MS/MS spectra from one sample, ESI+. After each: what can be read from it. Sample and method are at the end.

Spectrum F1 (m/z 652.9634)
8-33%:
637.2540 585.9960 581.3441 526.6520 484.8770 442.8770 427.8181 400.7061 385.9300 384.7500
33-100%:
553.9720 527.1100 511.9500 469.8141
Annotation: Reads as inorganic or metal-containing ion. RT = 1875 s

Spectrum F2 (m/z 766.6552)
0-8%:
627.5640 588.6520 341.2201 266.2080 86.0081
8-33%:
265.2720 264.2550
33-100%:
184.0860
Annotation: Composition C46H88NO7+; not identified further. A better scan would help confirm this. Some main peaks are unassigned, so the spectrum may be mixed. RT = 1875 s

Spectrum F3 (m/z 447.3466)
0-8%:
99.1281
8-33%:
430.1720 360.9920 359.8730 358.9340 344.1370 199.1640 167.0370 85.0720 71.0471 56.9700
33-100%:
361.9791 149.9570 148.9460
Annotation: Ion formula probably C28H47O4+. Some main peaks are unassigned, so the spectrum may be mixed. RT = 1875 s

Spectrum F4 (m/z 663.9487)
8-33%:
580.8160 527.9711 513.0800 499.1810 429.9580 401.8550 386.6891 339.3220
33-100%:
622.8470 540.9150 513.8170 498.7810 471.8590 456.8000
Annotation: Reads as inorganic or metal-containing ion. RT = 1873 s

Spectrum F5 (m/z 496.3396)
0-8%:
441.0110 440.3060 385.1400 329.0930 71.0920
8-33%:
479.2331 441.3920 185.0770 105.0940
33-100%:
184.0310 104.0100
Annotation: Composition C24H51NO7P+; not identified further. A better scan would help confirm this. RT = 1876 s

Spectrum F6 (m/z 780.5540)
0-8%:
656.6431 465.2710
8-33%:
575.5610 86.1011
33-100%:
721.5570 597.5440 [C37H73O5+] 184.0430 146.9760
Annotation: A weak lead: PC 36:5, C44H79NO8P, [M]+. A better scan would help confirm this. RT = 1878 s

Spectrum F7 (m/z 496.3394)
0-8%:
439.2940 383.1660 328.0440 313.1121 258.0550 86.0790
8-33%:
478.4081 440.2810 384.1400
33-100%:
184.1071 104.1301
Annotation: Ion formula probably C24H51NO7P+. A better scan would help confirm this. Some main peaks are unassigned, so the spectrum may be mixed. RT = 1874 s

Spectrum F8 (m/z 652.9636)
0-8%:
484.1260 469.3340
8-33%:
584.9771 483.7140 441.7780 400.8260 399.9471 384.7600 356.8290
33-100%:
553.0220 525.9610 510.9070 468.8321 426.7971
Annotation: Reads as inorganic or metal-containing ion. RT = 1873 s

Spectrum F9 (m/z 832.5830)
0-8%:
627.5460 489.2060 355.0630 341.3590 298.9951 185.0721 124.9740
8-33%:
773.5471 [C46H78O7P+ loss of H6NNaO] 146.9540 86.1011
33-100%:
649.6080 184.0291
Annotation: A weak lead: PC 38:4, C46H84NO8P, [M+Na]+. Another ion of the same compound would help confirm this. RT = 1878 s

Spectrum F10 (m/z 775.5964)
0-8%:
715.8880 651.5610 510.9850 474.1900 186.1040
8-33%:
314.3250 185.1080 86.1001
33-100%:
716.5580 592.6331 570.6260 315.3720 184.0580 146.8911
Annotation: Ion formula probably C42H84N2O8P+. RT = 1876 s

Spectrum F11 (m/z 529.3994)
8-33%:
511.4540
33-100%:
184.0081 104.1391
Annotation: Ion formula probably C32H53N2O4+. A better scan would help confirm this. Some main peaks are unassigned, so the spectrum may be mixed. RT = 1878 s

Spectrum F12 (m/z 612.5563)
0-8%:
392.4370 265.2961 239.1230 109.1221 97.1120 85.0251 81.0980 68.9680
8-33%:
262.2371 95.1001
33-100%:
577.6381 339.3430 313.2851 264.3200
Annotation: Ion formula probably C37H74NO5+. Some main peaks are unassigned, so the spectrum may be mixed. RT = 1873 s

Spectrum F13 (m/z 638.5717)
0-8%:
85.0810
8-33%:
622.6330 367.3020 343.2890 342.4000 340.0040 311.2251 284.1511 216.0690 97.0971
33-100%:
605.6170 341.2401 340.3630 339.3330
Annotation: Ion formula probably C39H76NO5+. Some main peaks are unassigned, so the spectrum may be mixed. RT = 1875 s

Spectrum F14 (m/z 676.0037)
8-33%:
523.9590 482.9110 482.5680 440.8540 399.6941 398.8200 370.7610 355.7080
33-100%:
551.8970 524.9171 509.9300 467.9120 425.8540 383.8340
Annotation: Reads as inorganic or metal-containing ion. RT = 1876 s

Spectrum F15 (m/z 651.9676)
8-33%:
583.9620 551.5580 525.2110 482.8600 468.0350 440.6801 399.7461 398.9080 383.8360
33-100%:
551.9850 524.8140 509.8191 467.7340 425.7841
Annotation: Reads as inorganic or metal-containing ion. RT = 1873 s

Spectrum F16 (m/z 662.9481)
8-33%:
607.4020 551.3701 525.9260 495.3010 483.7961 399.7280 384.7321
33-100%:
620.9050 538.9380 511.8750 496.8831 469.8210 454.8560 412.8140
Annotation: Reads as inorganic or metal-containing ion. RT = 1873 s

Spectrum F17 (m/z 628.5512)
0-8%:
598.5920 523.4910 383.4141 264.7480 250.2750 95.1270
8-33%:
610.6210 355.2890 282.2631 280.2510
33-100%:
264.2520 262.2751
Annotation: Composition C37H74NO6+; not identified further. A better scan would help confirm this. Some main peaks are unassigned, so the spectrum may be mixed. RT = 1876 s

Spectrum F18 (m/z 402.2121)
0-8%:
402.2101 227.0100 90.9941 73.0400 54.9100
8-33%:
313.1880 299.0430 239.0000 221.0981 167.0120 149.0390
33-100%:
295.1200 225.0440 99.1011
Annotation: Reads as siloxane background ion. A better scan would help confirm this. RT = 1878 s

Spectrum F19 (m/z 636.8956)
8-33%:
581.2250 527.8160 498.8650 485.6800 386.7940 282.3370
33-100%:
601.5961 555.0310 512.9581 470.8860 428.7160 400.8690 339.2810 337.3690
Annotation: Reads as inorganic or metal-containing ion. RT = 1875 s

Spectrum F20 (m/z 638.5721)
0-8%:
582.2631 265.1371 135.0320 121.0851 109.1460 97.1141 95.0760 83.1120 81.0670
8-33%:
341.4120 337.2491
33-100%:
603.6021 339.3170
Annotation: Ion formula probably C39H76NO5+. Some main peaks are unassigned, so the spectrum may be mixed. RT = 1873 s

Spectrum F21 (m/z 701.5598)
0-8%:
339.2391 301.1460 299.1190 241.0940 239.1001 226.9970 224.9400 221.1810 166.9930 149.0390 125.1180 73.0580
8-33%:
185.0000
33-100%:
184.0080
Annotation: Ion formula probably C39H78N2O6P+. A better scan would help confirm this. RT = 1874 s

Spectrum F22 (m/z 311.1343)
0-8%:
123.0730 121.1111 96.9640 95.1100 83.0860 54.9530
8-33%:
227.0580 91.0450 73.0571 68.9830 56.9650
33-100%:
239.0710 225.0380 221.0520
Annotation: Reads as siloxane background ion. A better scan would help confirm this. RT = 1878 s

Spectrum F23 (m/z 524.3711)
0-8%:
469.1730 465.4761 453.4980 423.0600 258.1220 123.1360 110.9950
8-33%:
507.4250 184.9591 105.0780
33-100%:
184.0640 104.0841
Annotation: Ion formula probably C26H55NO7P+. Likely class: Glycerophospholipids. RT = 1874 s

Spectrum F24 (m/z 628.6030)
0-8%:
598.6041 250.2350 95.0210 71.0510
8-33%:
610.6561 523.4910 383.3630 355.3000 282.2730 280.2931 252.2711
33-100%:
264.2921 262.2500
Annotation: Composition C42H78NO2+; not identified further. A better scan would help confirm this. Some main peaks are unassigned, so the spectrum may be mixed. RT = 1878 s

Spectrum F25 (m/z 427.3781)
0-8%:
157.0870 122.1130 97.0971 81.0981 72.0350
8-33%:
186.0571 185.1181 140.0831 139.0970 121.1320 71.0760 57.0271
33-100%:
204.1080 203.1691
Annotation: Ion formula probably C26H51O4+. Some main peaks are unassigned, so the spectrum may be mixed. RT = 1878 s

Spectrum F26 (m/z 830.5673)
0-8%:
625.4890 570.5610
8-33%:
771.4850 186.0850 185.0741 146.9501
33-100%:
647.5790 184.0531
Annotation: Ion formula probably C46H82NNaO8P+. RT = 1873 s

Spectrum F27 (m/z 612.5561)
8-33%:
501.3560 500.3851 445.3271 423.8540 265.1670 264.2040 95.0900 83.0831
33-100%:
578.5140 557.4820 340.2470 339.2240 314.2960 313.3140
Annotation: Ion formula probably C37H74NO5+. Some main peaks are unassigned, so the spectrum may be mixed. RT = 1875 s

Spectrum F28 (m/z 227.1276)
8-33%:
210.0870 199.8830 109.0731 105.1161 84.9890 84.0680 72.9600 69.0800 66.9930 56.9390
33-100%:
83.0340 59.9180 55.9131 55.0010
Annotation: Composition C12H19O4+; not identified further. A better scan would help confirm this. Some main peaks are unassigned, so the spectrum may be mixed. RT = 1873 s

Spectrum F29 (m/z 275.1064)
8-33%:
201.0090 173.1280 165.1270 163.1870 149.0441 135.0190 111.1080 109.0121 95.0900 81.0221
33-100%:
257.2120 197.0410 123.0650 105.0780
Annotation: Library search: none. Formula: undetermined. RT = 1873 s

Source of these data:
Organism: Homo sapiens
Instrument: Orbitrap Eclipse
Sample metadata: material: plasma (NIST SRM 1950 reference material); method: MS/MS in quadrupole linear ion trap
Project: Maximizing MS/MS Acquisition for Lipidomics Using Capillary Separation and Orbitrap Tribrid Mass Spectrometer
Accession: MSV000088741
